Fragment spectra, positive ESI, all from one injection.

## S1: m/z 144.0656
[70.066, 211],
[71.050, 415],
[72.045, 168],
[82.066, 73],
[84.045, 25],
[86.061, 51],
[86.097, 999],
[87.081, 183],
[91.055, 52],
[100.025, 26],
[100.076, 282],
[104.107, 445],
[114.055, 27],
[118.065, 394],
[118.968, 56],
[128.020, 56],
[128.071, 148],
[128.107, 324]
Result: Composition C6H10NO3+; not identified further. A better scan would help confirm this. Much of the strong signal is not assigned to this ion. RT 394 s.

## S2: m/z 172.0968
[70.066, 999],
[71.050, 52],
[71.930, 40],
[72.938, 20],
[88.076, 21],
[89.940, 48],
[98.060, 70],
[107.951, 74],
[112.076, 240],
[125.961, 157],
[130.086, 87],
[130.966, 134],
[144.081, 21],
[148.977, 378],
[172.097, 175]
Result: Assigned ions: 130.086 C6H12NO2+, 112.076 C6H10NO+, 70.066 C4H8N+. Likely formula C8H13NO3 ([M+H]+, ion C8H14NO3+). RT 389 s.

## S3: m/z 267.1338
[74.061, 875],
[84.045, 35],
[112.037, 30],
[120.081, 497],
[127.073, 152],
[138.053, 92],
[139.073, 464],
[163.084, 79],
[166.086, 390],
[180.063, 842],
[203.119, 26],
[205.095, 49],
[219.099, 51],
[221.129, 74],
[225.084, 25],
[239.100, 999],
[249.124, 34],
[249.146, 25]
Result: Assigned ions: 166.086 C9H12NO2+, 120.081 C8H10N+, 74.061 C3H8NO+. Composition C13H19N2O4+; not identified further. RT 388 s.

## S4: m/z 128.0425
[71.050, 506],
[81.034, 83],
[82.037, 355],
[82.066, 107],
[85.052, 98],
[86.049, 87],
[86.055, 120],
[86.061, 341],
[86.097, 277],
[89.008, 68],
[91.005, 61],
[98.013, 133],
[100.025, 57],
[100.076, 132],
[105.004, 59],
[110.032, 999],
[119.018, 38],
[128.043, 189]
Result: Precursor loses H2O to 110.032, CH2O2 to 82.037. Fragments with one fitting formula: 82.066 C5H8N+. RT 390 s.

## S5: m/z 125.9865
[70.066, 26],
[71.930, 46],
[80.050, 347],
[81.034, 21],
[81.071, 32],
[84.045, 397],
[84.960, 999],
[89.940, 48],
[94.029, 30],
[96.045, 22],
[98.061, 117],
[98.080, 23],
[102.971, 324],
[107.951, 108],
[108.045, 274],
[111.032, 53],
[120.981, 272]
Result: Probably not a sample metabolite as such: calcium adduct ion, CaC3H4NO2+. RT 392 s.

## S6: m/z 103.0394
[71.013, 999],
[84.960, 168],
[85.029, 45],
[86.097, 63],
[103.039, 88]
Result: Fragment formulas: 85.029 C4H5O2+, 71.013 C3H3O2+. Ion formula probably C4H7O3+. RT 393 s.

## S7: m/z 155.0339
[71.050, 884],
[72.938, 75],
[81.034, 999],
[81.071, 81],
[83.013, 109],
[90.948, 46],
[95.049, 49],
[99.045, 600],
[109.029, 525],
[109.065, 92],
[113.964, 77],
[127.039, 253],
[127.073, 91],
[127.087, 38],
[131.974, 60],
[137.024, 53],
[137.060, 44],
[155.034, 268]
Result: Fragment formulas: 99.045 C5H7O2+, 81.034 C5H5O+, 71.050 C4H7O+. Likely patulin, O=C1C=C2C(=CCOC2O)O1 or a close isomer (C7H6O4, [M+H]+). RT 388 s.
Chance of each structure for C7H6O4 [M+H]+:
- 50% patulin, O=C1C=C2C(=CCOC2O)O1
- 6% neopatulin, O=C1C=C2COC(O)C=C2O1
- 44% not listed

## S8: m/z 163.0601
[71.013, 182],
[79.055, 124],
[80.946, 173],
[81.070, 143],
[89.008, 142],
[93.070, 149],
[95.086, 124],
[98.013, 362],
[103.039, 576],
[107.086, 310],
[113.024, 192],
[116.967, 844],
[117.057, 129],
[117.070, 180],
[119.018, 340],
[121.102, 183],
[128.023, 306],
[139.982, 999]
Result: Peaks explained: 113.024 C5H5O3+, 103.039 C4H7O3+, 71.013 C3H3O2+. Ion formula probably C6H11O5+. Much of the strong signal is not assigned to this ion. RT 395 s.

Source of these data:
Organism listed for the study: Streptomyces
Mass spectrometer: Q Exactive
Study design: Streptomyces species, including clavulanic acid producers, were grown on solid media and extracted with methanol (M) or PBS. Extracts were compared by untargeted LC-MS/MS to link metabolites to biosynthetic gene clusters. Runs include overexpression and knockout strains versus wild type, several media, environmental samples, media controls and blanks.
Extract: methanol
Dataset: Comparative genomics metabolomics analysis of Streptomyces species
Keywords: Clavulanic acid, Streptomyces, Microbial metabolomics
